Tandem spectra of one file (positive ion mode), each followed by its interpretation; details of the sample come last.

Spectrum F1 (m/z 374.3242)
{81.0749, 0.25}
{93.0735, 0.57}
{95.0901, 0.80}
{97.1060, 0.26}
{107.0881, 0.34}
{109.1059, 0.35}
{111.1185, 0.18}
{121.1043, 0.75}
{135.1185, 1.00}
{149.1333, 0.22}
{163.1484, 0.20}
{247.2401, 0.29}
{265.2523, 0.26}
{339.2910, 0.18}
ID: Ion formula C21H44NO4+; adduct and structure open. Some main peaks are unassigned, so the spectrum may be mixed. Observed at 8.3 min.

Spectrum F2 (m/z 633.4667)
{277.2168, 0.02}
{319.2200, 0.16}
{320.2296, 0.02}
{323.1951, 0.04}
{337.2339, 1.00} "C18H34NaO4+"
{338.2370, 0.15}
{339.2413, 0.03}
{488.2782, 0.02}
{520.2612, 0.03}
{631.3691, 0.03}
{633.4730, 0.21} "C36H66NaO7+ precursor"
ID: Ion formula probably C36H66NaO7+. This scan alone may not settle the call. Estimated probability 0.89. Observed at 8.0 min.

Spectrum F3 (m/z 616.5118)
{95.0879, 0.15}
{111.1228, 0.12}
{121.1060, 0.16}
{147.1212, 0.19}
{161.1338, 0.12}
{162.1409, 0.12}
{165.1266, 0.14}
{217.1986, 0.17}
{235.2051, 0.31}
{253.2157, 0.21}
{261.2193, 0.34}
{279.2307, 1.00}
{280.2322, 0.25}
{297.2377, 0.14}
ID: Ion formula probably C35H70NO7+. This scan alone may not settle the call. Observed at 8.5 min.

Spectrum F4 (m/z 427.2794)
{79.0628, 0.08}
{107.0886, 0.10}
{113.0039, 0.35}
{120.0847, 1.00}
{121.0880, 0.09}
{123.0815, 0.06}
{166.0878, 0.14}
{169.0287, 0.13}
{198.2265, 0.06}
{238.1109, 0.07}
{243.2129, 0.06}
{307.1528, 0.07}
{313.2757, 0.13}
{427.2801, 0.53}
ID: Ion formula C25H40NaO4+; adduct and structure open. Another ion of the same compound would help confirm this. Some main peaks are unassigned, so the spectrum may be mixed. Observed at 7.9 min.

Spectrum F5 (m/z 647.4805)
{135.1181, 0.04}
{177.1175, 0.03}
{203.0987, 0.02}
{234.1566, 0.02}
{237.0685, 0.03}
{301.2094, 0.09}
{333.2406, 0.18} "C19H34NaO3+"
{334.2415, 0.05}
{337.1755, 0.04}
{337.2347, 1.00} "C18H34NaO4+"
{338.2362, 0.16}
{339.2386, 0.03}
{377.2510, 0.02}
{647.4785, 0.20}
ID: Ion formula probably C37H68NaO7+. Another ion of the same compound would help confirm this. Estimated probability 0.63. Observed at 8.8 min.

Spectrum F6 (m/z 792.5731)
{135.0050, 0.04}
{169.0310, 0.04}
{177.1165, 0.05}
{184.0751, 1.00} "C12H10NO+"
{185.0778, 0.18}
{237.1508, 0.03}
{339.2876, 0.04}
{379.2812, 0.05}
{436.2821, 0.18} "C21H43NO6P+"
{437.1850, 0.05}
{437.2956, 0.03}
{605.5314, 0.08}
{789.6071, 0.04}
{790.5500, 0.03}
ID: A weak lead: PC 34:1;O2, C42H82NO10P, [M+H]+. Estimated probability 0.58. Observed at 8.5 min.

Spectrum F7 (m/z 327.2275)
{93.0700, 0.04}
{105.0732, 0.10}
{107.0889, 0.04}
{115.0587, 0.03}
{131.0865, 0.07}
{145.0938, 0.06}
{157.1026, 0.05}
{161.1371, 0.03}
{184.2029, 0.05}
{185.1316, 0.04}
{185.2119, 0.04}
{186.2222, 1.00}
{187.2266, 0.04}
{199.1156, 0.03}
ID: Ion formula probably C20H32NaO2+. This scan alone may not settle the call. Observed at 8.3 min.

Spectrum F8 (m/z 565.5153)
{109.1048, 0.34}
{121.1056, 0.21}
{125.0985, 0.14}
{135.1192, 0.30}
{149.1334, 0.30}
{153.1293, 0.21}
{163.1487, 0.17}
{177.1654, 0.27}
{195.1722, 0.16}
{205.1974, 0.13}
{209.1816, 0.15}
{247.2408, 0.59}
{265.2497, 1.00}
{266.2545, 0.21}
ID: Ion formula probably C36H69O4+. This scan alone may not settle the call. Some main peaks are unassigned, so the spectrum may be mixed. Observed at 8.9 min.

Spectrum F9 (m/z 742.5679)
{86.0993, 0.14}
{103.0797, 0.08}
{123.0481, 0.08}
{133.0953, 0.09}
{146.9831, 0.32}
{184.0736, 1.00} "C5H15NO4P+"
{205.1440, 0.09} "C10H21O4+"
{306.2903, 0.08}
{381.2916, 0.07}
{417.2401, 0.08} "C21H38O6P+"
{537.5258, 0.16} "C35H69O3+"
{683.5064, 0.45}
{684.4953, 0.08} "C38H71NO7P+ loss of C4H10"
{742.5733, 0.43} "C42H81NO7P+ precursor"
ID: A weak lead: PC O-34:3, C42H80NO7P, [M+H]+. This scan alone may not settle the call. Estimated probability 0.69. Observed at 8.9 min.

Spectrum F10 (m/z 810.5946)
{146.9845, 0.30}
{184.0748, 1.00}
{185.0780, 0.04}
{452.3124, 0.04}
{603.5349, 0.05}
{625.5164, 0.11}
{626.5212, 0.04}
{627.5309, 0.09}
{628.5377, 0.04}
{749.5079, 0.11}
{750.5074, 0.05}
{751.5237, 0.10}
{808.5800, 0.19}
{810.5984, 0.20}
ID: Ion formula C44H86NNaO8P+; adduct and structure open. Observed at 8.7 min.

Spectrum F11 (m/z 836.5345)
{133.0873, 0.12}
{146.9847, 0.12} "C4H4O4P+"
{147.1022, 0.11} "C7H15O3+"
{184.0755, 1.00} "C12H10NO+"
{205.1484, 0.11}
{208.0019, 0.18}
{275.1534, 0.12}
{341.3013, 0.13}
{480.3402, 0.13}
{650.5792, 0.15}
{651.5403, 0.37}
{652.5333, 0.20} "C42H70NO4+ loss of C4H9O6P"
{774.5681, 0.11}
{775.5801, 0.10}
ID: A weak lead: PC 38:7;O2, C46H78NO10P, [M+H]+. This scan alone may not settle the call. Estimated probability 0.63. Observed at 9.5 min.

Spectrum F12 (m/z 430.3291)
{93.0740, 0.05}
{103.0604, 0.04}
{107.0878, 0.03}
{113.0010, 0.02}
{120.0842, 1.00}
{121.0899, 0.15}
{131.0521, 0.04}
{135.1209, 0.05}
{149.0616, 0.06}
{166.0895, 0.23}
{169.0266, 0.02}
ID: Ion formula C27H44NO3+; adduct and structure open. This scan alone may not settle the call. Some main peaks are unassigned, so the spectrum may be mixed. Observed at 8.7 min.

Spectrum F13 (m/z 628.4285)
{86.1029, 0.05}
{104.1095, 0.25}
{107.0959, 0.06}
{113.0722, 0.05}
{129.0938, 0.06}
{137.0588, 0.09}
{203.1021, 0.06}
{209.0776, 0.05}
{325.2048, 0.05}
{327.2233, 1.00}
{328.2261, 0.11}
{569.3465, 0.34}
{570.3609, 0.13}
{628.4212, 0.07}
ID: Ion formula probably C32H64NNaO7P+. Class: Glycerophospholipids. Estimated probability 0.54. Observed at 8.9 min.

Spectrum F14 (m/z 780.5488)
{86.1017, 0.07}
{146.9838, 1.00} "C4H4O4P+"
{184.0741, 0.37}
{497.2549, 0.07}
{575.4999, 0.16} "C35H68NaO4+"
{577.5135, 0.09}
{597.4818, 0.38}
{598.4856, 0.15}
{599.5004, 0.15} "C37H68NaO4+ loss of C5H12NO4P"
{600.5045, 0.07}
{721.4714, 0.26}
{722.4775, 0.12}
{723.4857, 0.16}
{780.5458, 0.29} "C42H80NNaO8P+ precursor"
ID: A weak lead: PC 34:2, C42H80NO8P, [M+Na]+. Estimated probability 0.59. Observed at 8.9 min.

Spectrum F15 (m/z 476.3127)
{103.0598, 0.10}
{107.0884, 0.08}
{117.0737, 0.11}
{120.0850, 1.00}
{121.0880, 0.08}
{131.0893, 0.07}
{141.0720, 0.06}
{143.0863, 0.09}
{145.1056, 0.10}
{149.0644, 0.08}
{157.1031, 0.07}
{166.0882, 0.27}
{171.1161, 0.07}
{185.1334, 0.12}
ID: Ion formula C31H42NO3+; adduct and structure open. This scan alone may not settle the call. Some main peaks are unassigned, so the spectrum may be mixed. Observed at 8.2 min.

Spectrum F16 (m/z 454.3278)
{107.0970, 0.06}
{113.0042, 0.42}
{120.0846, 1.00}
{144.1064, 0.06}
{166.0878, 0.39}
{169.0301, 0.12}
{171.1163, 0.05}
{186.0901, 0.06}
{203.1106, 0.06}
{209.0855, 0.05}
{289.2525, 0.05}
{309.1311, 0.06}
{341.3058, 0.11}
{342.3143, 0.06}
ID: Ion formula probably C29H44NO3+. Some main peaks are unassigned, so the spectrum may be mixed. Observed at 8.5 min.

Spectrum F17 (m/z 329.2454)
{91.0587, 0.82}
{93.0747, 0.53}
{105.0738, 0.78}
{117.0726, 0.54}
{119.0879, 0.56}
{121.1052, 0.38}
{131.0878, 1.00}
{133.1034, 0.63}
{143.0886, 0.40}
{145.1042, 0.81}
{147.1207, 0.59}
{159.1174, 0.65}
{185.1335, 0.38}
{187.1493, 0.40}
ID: Ion formula C22H33O2+; adduct and structure open. This scan alone may not settle the call. Some main peaks are unassigned, so the spectrum may be mixed. Observed at 8.2 min.

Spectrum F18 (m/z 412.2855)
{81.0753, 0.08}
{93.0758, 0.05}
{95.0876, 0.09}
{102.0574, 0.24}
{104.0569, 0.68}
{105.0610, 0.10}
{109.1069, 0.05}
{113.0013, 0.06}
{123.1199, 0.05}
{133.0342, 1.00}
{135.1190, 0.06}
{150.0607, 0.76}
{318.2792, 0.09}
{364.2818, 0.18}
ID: Ion formula C23H42NO3S+; adduct and structure open. Some main peaks are unassigned, so the spectrum may be mixed. Observed at 8.0 min.

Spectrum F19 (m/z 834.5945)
{133.0894, 0.16} "C9H11N+•"
{146.9846, 0.33} "C4H4O4P+"
{184.0739, 1.00} "C5H15NO4P+"
{258.1121, 0.15} "C15H16NO3+"
{628.5364, 0.12}
{649.4991, 0.11} "C39H70O5P+ loss of C9H15NO3"
{651.5297, 0.38}
{652.5259, 0.21} "C35H75NO7P+ loss of C13H10O"
{773.5212, 0.15}
{774.5768, 0.16}
{775.5159, 0.20}
{775.5857, 0.11} "C46H82NO6P+•"
{832.5812, 0.16}
{834.5945, 0.25} "C48H85NO8P+ precursor"
ID: A weak lead: PC 40:6, C48H84NO8P, [M+H]+. Estimated probability 0.59. Observed at 8.8 min.

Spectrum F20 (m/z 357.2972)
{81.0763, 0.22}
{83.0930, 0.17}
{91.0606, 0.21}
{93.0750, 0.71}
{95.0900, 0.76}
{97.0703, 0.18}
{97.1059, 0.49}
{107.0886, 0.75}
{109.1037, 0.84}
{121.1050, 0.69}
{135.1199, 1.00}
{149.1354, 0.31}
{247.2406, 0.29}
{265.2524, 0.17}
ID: Ion formula C21H41O4+; adduct and structure open. Some main peaks are unassigned, so the spectrum may be mixed. Observed at 8.3 min.

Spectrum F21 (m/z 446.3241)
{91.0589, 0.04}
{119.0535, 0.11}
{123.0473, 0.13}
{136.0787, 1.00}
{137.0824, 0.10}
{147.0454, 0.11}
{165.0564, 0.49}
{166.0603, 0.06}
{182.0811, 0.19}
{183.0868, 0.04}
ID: Ion formula C27H44NO4+; adduct and structure open. This scan alone may not settle the call. Some main peaks are unassigned, so the spectrum may be mixed. Observed at 8.0 min.

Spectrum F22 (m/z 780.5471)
{86.1031, 0.05}
{146.9841, 0.55} "C4H4O4P+"
{184.0741, 1.00}
{443.1903, 0.05}
{465.2362, 0.05} "C23H39NaO6P+"
{575.4988, 0.16}
{597.4857, 0.29}
{598.4799, 0.15}
{599.5074, 0.07}
{600.4843, 0.05}
{721.4745, 0.30}
{722.4847, 0.06}
{723.4861, 0.10}
{780.5460, 0.37} "C42H80NNaO8P+ precursor"
ID: Ion formula probably C42H80NNaO8P+. Class: Glycerophospholipids. Estimated probability 0.62. Observed at 9.4 min.

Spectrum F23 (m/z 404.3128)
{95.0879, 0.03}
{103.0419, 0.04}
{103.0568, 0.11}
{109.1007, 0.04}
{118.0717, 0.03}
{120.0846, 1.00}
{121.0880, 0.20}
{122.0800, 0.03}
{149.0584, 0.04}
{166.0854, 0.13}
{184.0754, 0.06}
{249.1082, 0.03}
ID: Ion formula C25H42NO3+; adduct and structure open. This scan alone may not settle the call. Some main peaks are unassigned, so the spectrum may be mixed. Observed at 8.6 min.

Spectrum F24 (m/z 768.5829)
{86.1012, 0.14}
{133.0916, 0.12}
{146.9841, 1.00} "C4H4O4P+"
{184.0746, 0.49} "C5H15NO4P+"
{327.2210, 0.15}
{341.3029, 0.45}
{563.5388, 0.14}
{565.5215, 0.14} "C36H69O4+"
{585.5210, 0.17} "C37H70NaO3+ loss of C5H14NO4P"
{587.5022, 0.17} "C36H68NaO4+ loss of C6H16NO3P"
{709.5079, 0.55}
{710.5100, 0.17}
{766.5695, 0.14}
{768.5809, 0.29} "C42H84NNaO7P+ precursor"
ID: Probably PC O-34:1, C42H84NO7P, as [M+Na]+. Estimated probability 0.76. Observed at 8.9 min.

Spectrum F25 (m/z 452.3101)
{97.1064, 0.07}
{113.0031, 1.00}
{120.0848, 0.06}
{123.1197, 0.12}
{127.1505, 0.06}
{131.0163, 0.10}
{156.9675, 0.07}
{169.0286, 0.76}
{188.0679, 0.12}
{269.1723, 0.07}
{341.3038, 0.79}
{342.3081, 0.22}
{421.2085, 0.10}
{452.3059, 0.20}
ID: Ion formula probably C27H43NNaO3+. Another ion of the same compound would help confirm this. Observed at 8.8 min.

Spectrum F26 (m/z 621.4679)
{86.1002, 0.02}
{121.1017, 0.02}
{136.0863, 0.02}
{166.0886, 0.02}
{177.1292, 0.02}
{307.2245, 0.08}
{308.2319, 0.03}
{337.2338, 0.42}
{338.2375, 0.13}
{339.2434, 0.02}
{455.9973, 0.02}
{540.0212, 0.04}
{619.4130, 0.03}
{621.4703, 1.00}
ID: Ion formula probably C35H66NaO7+. This scan alone may not settle the call. Observed at 8.5 min.

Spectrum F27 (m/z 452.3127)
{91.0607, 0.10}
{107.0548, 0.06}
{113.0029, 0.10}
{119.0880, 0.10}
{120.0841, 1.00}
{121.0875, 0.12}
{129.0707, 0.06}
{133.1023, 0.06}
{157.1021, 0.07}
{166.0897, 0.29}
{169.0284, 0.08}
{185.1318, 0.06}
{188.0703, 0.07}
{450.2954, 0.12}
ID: Ion formula C29H42NO3+; adduct and structure open. This scan alone may not settle the call. Some main peaks are unassigned, so the spectrum may be mixed. Observed at 8.3 min.

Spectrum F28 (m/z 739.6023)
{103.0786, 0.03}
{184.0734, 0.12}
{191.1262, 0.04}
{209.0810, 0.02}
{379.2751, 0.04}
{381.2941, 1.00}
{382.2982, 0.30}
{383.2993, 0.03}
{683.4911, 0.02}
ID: Ion formula C42H84NaO8+; adduct and structure open. This scan alone may not settle the call. Observed at 8.9 min.

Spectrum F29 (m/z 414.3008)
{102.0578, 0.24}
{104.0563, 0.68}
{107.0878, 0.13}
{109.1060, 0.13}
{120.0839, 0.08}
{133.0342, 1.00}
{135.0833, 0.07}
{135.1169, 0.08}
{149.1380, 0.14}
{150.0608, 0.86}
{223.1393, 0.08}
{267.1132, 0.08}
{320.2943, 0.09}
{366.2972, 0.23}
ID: Ion formula C23H44NO3S+; adduct and structure open. This scan alone may not settle the call. Some main peaks are unassigned, so the spectrum may be mixed. Observed at 8.5 min.

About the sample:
Organism: Mus musculus
Acquired on: maXis 4G
Preparation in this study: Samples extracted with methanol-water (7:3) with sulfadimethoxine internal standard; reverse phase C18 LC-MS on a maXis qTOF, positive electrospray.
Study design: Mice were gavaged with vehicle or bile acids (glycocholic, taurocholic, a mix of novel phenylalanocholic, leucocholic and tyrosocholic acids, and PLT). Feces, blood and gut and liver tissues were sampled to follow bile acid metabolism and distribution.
Sample: treatment: glycocholic acid gavage; extract: methanol-water (7:3); material: ileum
Data set: Bile acids gavage experiment
